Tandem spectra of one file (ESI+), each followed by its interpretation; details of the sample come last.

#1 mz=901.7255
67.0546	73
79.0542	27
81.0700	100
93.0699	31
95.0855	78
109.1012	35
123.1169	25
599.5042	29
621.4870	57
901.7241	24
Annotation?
Tentative composition C57H98NaO6+. It comes off at 7.9 min.
Peak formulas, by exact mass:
- 901.7241 = precursor
- 123.1169 = C9H15+
- 109.1012 = C8H13+
- 95.0855 = C7H11+
- 93.0699 = C7H9+
- 81.0700 = C6H9+
- 79.0542 = C6H7+
- 67.0546 = C5H7+

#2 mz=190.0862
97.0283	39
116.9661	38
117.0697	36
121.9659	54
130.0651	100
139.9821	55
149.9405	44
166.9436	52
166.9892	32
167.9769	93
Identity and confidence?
C11H12NO2+; most likely C11H11NO2 as [M+H]+. No structure assigned. Some main peaks are unassigned, so the spectrum may be mixed. It comes off at 8.6 min.

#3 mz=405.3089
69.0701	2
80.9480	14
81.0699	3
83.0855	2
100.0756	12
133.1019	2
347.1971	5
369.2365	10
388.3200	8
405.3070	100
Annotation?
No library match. Formula: undetermined. Fragments with one fitting formula: 133.1019 C10H13+, 83.0855 C6H11+, 81.0699 C6H9+, 69.0701 C5H9+. It comes off at 5.1 min.

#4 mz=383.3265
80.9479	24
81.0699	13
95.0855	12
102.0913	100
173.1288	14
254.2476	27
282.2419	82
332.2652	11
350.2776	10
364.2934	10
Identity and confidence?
Tentative composition C22H43N2O3+. Another ion of the same compound would help confirm this. (p = 0.53). It comes off at 5.1 min.
Peak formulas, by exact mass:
- 282.2419 = C17H32NO2+ loss of C5H11NO
- 254.2476 = C16H32NO+ loss of C6H11NO2
- 173.1288 = C8H17N2O2+
- 102.0913 = C5H12NO+
- 95.0855 = C7H11+
- 81.0699 = C6H9+

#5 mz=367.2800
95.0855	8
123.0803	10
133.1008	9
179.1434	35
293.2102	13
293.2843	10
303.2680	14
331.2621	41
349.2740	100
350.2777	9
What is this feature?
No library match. Formula: undetermined. Fragments with one fitting formula: 133.1008 C10H13+, 95.0855 C7H11+. It comes off at 6.0 min.

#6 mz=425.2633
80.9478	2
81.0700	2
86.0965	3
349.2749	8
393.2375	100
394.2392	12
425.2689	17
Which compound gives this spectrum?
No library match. Ranked ion formulas (unconfirmed): C22H37N2O6+ (score 0.33, explains 65%). Neutral losses: CH4O to 393.2375. It comes off at 5.4 min.

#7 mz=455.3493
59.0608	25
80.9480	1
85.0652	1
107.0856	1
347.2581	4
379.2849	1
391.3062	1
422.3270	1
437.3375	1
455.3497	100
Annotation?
Tentative composition C30H47O3+. This scan alone may not settle the call. It comes off at 5.1 min.

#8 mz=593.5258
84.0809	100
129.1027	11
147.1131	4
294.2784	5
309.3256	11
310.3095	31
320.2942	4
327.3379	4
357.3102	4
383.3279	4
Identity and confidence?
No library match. Ranked ion formulas (unconfirmed): C36H69N2O4+ (score 0.69, explains 88%). Assuming C36H69N2O4+: peaks explained: 357.3102 C20H41N2O3+, 327.3379 C20H43N2O+, 310.3095 C20H40NO+, 309.3256 C20H41N2+, 294.2784 C19H36NO+, 129.1027 C6H13N2O+, 84.0809 C5H10N+. It comes off at 6.3 min.

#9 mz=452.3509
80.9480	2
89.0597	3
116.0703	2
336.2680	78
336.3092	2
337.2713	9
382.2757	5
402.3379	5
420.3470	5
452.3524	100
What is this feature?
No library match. Ranked ion formulas (unconfirmed): C30H46NO2+ (score 0.72, explains 63%). Assuming C30H46NO2+: assigned ions: 402.3379 C26H44NO2+, 382.2757 C25H36NO2+, 336.2680 C24H34N+. It comes off at 5.0 min.

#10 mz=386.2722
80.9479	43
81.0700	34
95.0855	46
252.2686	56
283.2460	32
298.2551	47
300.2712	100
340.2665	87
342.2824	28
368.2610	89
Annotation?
C21H40NO3S+; most likely C21H39NO3S as [M+H]+. No structure assigned. (p = 0.84). It comes off at 5.3 min.
Peak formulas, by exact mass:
- 368.2610 = C21H38NO2S+ loss of H2O
- 342.2824 = C20H40NOS+ loss of CO2
- 340.2665 = C20H38NOS+ loss of CH2O2
- 300.2712 = C18H38NS+ loss of C3H2O3
- 298.2551 = C18H36NS+ loss of C3H4O3
- 283.2460 = C18H35S+ loss of C3H5NO3
- 252.2686 = C17H34N+ loss of C4H6O3S
- 95.0855 = C7H11+
- 81.0700 = C6H9+

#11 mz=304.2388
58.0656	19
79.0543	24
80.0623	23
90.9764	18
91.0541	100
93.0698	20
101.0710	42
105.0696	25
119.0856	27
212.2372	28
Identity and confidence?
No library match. Formula: undetermined. Fragments with one fitting formula: 119.0856 C9H11+, 105.0696 C8H9+, 101.0710 C4H9N2O+, 93.0698 C7H9+, 91.0541 C7H7+, 79.0543 C6H7+, 58.0656 C3H8N+. It comes off at 5.5 min.

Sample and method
Source given for the study: environmental samples
Acquired on: Q Exactive
Preparation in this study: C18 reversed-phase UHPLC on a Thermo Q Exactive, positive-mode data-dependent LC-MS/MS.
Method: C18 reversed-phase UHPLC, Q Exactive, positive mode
Title: EMP 500 Metabolomics
Repository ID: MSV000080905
